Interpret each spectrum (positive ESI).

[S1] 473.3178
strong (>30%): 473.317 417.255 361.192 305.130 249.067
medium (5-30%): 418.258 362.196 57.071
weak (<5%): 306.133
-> Ion C29H46O3P+, likely [M+H]+ of C29H45O3P; structure open. RT 7.4 min.

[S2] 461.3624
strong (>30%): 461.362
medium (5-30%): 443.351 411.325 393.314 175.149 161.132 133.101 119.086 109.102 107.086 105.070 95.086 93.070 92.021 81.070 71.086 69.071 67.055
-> Ion formula C29H49O4+; adduct and structure open. RT 7.4 min.
Fragment ions: 461.362: precursor; 175.149: C13H19+; 161.132: C12H17+; 133.101: C10H13+; 119.086: C9H11+; 109.102: C8H13+; 107.086: C8H11+; 105.070: C8H9+; 95.086: C7H11+; 93.070: C7H9+; 81.070: C6H9+; 71.086: C5H11+; 69.071: C5H9+; 67.055: C5H7+

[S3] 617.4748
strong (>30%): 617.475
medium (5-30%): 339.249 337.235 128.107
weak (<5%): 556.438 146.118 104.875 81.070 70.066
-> Tentative composition C36H66NaO6+. A better scan would help confirm this. RT 7.4 min.

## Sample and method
Sample origin: Homo sapiens
Mass spectrometer: Q-Exactive MS
Study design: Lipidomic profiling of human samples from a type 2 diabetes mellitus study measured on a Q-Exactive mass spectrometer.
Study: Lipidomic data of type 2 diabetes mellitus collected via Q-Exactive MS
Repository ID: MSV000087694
